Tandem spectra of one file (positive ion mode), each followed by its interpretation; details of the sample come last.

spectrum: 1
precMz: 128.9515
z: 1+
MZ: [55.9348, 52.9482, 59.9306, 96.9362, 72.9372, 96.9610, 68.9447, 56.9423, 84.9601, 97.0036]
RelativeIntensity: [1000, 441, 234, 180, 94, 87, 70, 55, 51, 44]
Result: Likely inorganic or metal-containing ion.

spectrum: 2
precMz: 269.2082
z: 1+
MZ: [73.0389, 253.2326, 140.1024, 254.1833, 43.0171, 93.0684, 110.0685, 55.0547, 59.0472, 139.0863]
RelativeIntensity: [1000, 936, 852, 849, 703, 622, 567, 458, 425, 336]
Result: Low-mass fragments fit 55.0547 C4H7+, 43.0171 C2H3O+. Formula: undetermined. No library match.

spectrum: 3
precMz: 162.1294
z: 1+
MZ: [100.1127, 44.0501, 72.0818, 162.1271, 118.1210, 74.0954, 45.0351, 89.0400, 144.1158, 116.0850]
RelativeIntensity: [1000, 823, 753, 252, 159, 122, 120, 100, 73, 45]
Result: Low-mass fragments fit 74.0954 C4H12N+, 44.0501 C2H6N+. Formula: undetermined. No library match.

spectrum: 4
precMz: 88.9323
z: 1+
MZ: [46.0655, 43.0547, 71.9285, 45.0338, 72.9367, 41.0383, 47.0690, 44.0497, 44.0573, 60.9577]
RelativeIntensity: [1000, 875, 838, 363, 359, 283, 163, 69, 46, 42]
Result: Probably not a sample metabolite as such: iron adduct ion, FeHO2+.

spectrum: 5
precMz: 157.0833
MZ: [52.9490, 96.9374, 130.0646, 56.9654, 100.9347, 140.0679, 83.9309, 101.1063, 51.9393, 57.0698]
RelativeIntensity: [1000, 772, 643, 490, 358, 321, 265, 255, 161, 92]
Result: Low-mass fragments fit 57.0698 C4H9+. Formula: undetermined. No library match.

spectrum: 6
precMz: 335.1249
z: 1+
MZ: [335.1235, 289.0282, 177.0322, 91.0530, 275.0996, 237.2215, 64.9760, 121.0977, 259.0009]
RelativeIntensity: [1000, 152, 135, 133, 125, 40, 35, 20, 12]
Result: Best ion formula, uncertain: C19H20NaO4+.

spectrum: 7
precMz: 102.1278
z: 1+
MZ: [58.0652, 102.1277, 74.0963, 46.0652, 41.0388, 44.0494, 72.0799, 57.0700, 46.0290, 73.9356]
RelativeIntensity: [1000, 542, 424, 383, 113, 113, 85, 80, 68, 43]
ann: ["C3H8N+ (C3H8 lost)", "C6H16N+ precursor", "C4H12N+ (C2H4 lost)", "C2H8N+ (C4H8 lost)", "C3H5+ (C3H11N lost)", "C2H6N+ (C4H10 lost)", "C4H10N+ (C2H6 lost)", "C4H9+ (C2H7N lost)", null, null]
Result: [M+H]+ of C6H15N, probably Triethylamine, CCN(CC)CC. Likely class: Organonitrogen compounds.
Structure candidates for C6H15N [M+H]+, most likely first: Triethylamine, CCN(CC)CC: 0.80; not listed: 0.20

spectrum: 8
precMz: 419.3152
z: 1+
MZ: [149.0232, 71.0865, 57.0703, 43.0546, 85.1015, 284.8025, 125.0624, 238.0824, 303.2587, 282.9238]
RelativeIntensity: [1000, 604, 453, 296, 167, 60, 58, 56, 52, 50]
ann: ["C8H5O3+", null, "C4H9+", "C3H7+", "C6H13+", null, null, null, null, null]
Result: Best ion formula, uncertain: C26H43O4+. The call may need more than this one scan.

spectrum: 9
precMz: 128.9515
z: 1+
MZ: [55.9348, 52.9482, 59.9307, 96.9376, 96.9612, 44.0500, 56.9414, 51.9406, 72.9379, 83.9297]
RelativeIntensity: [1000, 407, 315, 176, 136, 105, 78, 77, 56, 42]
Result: Likely inorganic or metal-containing ion.

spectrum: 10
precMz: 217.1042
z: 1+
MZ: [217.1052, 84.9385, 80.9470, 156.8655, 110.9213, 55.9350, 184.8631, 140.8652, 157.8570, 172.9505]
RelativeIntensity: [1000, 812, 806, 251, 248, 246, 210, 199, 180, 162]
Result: Formula: undetermined. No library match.

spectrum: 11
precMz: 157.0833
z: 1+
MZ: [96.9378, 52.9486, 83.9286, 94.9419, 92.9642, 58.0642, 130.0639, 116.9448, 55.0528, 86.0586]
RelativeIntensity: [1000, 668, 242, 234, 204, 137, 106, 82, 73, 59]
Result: Likely inorganic or metal-containing ion.

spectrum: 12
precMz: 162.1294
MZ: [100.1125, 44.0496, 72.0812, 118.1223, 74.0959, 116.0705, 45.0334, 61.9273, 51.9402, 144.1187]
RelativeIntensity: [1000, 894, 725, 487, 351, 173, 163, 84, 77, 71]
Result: Low-mass fragments fit 74.0959 C4H12N+, 44.0496 C2H6N+. Formula: undetermined. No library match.

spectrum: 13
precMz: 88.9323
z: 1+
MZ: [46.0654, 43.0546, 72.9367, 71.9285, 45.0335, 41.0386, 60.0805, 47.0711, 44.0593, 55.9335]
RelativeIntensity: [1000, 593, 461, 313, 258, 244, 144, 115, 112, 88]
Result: Probably not a sample metabolite as such: iron adduct ion, FeHO2+.

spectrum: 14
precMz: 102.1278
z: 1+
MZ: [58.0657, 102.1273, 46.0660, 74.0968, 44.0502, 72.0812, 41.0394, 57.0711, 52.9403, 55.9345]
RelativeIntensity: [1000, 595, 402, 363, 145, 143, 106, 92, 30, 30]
ann: ["C3H8N+ (C3H8 lost)", "C6H16N+ precursor", "C2H8N+ (C4H8 lost)", "C4H12N+ (C2H4 lost)", "C2H6N+ (C4H10 lost)", "C4H10N+ (C2H6 lost)", "C3H5+ (C3H11N lost)", null, null, null]
Result: [M+H]+ of C6H15N, probably Triethylamine, CCN(CC)CC. Likely class: Organonitrogen compounds.
Structure candidates for C6H15N [M+H]+, most likely first: Triethylamine, CCN(CC)CC: 0.80; not listed: 0.20

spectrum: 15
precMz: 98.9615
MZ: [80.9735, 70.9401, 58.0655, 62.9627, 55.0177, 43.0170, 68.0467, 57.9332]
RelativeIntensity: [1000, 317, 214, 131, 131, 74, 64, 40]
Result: Likely inorganic or metal-containing ion.

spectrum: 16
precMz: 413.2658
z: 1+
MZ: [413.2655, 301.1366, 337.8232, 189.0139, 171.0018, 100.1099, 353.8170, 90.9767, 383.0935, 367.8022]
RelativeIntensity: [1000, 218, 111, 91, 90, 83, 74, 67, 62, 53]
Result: Ion formula C24H38NaO4+; adduct and structure open.

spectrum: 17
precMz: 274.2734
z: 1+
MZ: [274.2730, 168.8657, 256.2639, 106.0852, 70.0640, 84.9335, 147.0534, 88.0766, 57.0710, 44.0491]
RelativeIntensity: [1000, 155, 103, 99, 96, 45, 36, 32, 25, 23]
ann: ["C16H36NO2+ precursor", null, "C16H34NO+ (H2O lost)", "C4H12NO2+", "C4H8N+", null, null, null, null, "C2H6N+"]
Result: C16H36NO2+; most likely C16H35NO2 as [M+H]+. No structure assigned.
Structure candidates, most likely first: Lauryldiethanolamine, CCCCCCCCCCCCN(CCO)CCO as [M+H]+: 0.29; Palmitic acid, CCCCCCCCCCCCCCCC(=O)O as [M+NH4]+: 0.07; not listed: 0.64

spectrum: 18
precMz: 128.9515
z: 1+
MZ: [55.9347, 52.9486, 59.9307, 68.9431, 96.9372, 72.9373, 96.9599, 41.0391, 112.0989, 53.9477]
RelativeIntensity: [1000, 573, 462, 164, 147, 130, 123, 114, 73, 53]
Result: Likely inorganic or metal-containing ion.

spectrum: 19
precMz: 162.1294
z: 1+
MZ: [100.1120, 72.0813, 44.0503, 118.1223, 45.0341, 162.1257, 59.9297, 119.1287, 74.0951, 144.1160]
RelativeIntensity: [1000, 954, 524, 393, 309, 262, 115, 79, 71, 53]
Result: Low-mass fragments fit 100.1120 C6H14N+, 44.0503 C2H6N+. Formula: undetermined. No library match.

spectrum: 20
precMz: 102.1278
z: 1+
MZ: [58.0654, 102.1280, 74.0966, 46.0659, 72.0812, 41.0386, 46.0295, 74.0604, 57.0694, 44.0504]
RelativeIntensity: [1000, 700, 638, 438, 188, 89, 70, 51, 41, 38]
ann: ["C3H8N+ (C3H8 lost)", "C6H16N+ precursor", "C4H12N+ (C2H4 lost)", "C2H8N+ (C4H8 lost)", "C4H10N+ (C2H6 lost)", "C3H5+ (C3H11N lost)", null, null, "C4H9+ (C2H7N lost)", null]
Result: [M+H]+ of C6H15N, probably Triethylamine, CCN(CC)CC. Likely class: Organonitrogen compounds.
Structure candidates for C6H15N [M+H]+, most likely first: Triethylamine, CCN(CC)CC: 0.80; not listed: 0.20

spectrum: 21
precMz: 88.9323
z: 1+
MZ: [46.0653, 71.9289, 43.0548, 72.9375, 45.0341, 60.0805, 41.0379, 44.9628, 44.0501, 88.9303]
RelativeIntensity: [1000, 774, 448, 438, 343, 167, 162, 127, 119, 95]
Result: Probably not a sample metabolite as such: iron adduct ion, FeHO2+.

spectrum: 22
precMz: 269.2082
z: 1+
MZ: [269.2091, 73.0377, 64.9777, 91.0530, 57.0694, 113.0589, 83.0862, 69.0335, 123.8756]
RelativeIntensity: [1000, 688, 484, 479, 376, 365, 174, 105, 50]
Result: Low-mass fragments fit 57.0694 C4H9+. Formula: undetermined. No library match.

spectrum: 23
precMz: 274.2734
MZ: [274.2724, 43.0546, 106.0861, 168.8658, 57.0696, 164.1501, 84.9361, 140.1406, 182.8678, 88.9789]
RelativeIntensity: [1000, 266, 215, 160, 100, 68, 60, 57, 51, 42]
ann: ["C16H36NO2+ precursor", "C3H7+", "C4H12NO2+", null, "C4H9+", null, null, null, null, null]
Result: Ion formula C16H36NO2+; adduct and structure open.
Structure candidates for C16H32O2 [M+NH4]+, most likely first: Palmitic acid, CCCCCCCCCCCCCCCC(=O)O: 0.30; Methyl pentadecanoate, CCCCCCCCCCCCCCC(=O)OC: 0.07; not listed: 0.63

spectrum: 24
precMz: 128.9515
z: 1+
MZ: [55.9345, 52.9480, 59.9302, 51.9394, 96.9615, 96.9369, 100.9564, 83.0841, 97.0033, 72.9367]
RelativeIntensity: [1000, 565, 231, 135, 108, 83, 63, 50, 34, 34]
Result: Likely inorganic or metal-containing ion.

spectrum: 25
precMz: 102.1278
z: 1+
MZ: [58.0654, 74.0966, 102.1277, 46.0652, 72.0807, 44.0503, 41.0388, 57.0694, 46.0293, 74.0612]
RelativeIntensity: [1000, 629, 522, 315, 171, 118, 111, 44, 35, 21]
ann: ["C3H8N+ (C3H8 lost)", "C4H12N+ (C2H4 lost)", "C6H16N+ precursor", "C2H8N+ (C4H8 lost)", "C4H10N+ (C2H6 lost)", "C2H6N+ (C4H10 lost)", "C3H5+ (C3H11N lost)", "C4H9+ (C2H7N lost)", null, null]
Result: [M+H]+ of C6H15N, probably Triethylamine, CCN(CC)CC. Likely class: Organonitrogen compounds.
Structure candidates for C6H15N [M+H]+, most likely first: Triethylamine, CCN(CC)CC: 0.80; not listed: 0.20

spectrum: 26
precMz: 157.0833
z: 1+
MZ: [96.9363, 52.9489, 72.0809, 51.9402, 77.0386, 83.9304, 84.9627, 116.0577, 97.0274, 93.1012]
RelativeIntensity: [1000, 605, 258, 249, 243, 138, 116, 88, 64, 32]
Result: Likely inorganic or metal-containing ion.

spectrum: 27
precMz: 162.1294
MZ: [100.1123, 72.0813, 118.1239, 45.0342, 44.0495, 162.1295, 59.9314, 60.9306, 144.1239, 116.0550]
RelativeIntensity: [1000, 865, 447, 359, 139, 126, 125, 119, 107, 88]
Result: Low-mass fragments fit 100.1123 C6H14N+, 44.0495 C2H6N+. Formula: undetermined. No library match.

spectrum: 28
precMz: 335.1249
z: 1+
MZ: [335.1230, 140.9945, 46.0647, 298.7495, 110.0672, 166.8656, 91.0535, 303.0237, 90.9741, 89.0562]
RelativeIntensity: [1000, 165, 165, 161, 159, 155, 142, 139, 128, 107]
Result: Low-mass fragments fit 91.0535 C7H7+, 46.0647 C2H8N+. Commonly read as 91.0535 (benzyl or tropylium), though other structures fit. Formula: undetermined. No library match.

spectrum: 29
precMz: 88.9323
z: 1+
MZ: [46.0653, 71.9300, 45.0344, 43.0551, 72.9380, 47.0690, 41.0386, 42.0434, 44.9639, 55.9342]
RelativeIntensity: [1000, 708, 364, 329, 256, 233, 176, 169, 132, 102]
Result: Probably not a sample metabolite as such: iron adduct ion, FeHO2+.

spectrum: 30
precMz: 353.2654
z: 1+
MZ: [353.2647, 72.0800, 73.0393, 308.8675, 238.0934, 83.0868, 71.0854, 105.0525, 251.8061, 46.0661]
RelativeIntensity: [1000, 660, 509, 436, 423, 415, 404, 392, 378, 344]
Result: Low-mass fragments fit 73.0393 C2H5N2O+, 72.0800 C4H10N+, 71.0854 C5H11+, 46.0661 C2H8N+. Formula: undetermined. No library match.

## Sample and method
Source: Homo sapiens
Acquired on: 6545 Q-TOF LC/MS
Study: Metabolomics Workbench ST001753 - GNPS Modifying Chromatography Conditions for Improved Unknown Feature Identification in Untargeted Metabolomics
Keywords: GNPS
